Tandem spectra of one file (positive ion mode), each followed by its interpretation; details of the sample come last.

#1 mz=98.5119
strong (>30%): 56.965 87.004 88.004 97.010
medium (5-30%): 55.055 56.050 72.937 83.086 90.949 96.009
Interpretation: No confident match or formula. Retention 4.8 min.

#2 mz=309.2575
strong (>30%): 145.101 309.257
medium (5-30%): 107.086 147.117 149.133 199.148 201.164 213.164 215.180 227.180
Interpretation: Tentative composition C23H33+. May be an in-source fragment. Confidence 0.87. Retention 4.8 min.
Peak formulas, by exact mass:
- m/z 107.086 C8H11+
- m/z 145.101 C11H13+
- m/z 147.117 C11H15+
- m/z 149.133 C11H17+
- m/z 199.148 C15H19+
- m/z 201.164 C15H21+
- m/z 213.164 C16H21+ loss of C7H12
- m/z 215.180 C16H23+ loss of C7H10
- m/z 227.180 C17H23+ loss of C6H10
- m/z 309.257 C23H33+ (precursor)

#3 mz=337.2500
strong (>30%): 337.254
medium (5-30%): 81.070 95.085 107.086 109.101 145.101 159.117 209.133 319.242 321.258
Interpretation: Ion formula C24H33O+; adduct and structure open. This scan alone may not settle the call. Confidence 0.91. Retention 4.8 min.
Peak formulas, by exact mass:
- m/z 81.070 C6H9+
- m/z 95.085 C7H11+
- m/z 107.086 C8H11+
- m/z 109.101 C8H13+
- m/z 145.101 C11H13+
- m/z 159.117 C12H15+
- m/z 209.133 C16H17+
- m/z 319.242 C24H31+ loss of H2O
- m/z 337.254 C24H33O+ (precursor)

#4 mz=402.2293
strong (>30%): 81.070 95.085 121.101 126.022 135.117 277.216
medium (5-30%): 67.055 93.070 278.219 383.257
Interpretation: A weak lead: FA 18:3;O amide of taurine, C20H35NO5S, [M+H]+. Confidence 0.60. Retention 4.8 min.
Peak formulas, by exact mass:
- m/z 67.055 C5H7+
- m/z 81.070 C6H9+
- m/z 93.070 C7H9+
- m/z 95.085 C7H11+
- m/z 121.101 C9H13+
- m/z 126.022 C2H8NO3S+
- m/z 135.117 C10H15+
- m/z 277.216 C18H29O2+

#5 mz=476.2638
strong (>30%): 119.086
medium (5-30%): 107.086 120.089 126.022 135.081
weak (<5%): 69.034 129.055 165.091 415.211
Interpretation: Fragments with one fitting formula: 119.086 C9H11+, 107.086 C8H11+. Retention 4.9 min.

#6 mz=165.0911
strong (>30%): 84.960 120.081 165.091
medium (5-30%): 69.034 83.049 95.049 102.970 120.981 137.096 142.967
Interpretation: Neutral losses: CO to 137.096. Fragments with one fitting formula: 120.081 C8H10N+. Often a marker: 120.081 (phenylalanine immonium); isomers are possible. Retention 4.9 min.

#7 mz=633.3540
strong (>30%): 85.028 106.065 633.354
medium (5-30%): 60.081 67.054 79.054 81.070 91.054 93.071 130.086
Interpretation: Fragments with one fitting formula: 106.065 C7H8N+, 93.071 C7H9+, 91.054 C7H7+, 85.028 C4H5O2+, 81.070 C6H9+, 79.054 C6H7+, 67.054 C5H7+, 60.081 C3H10N+. Often a marker: 91.054 (benzyl or tropylium), 85.028 (the acylcarnitine marker); isomers are possible. Retention 4.9 min.

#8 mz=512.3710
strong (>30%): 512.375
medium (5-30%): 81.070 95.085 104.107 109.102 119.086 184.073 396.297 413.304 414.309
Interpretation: Fragments with one fitting formula: 119.086 C9H11+, 109.102 C8H13+, 104.107 C5H14NO+, 95.085 C7H11+, 81.070 C6H9+. Often a marker: 104.107 (choline); isomers are possible. Retention 4.9 min.

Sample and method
Source: Mus musculus
Instrument: Q-Exactive
Preparation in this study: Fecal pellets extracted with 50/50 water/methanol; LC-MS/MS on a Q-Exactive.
Extract: 50/50 water/methanol
Latitude and longitude as deposited: 32.84 N, 117.26 W
Material: feces
Genotype: LDLR knockout
Cage: 9
Medium: high-fat diet
Treatment: intermittent hypoxia (IHH)
Time: collection 7
Setting: In chamber
Dose: 4 weeks
Dataset: Mouse Fecal Metabolites
Repository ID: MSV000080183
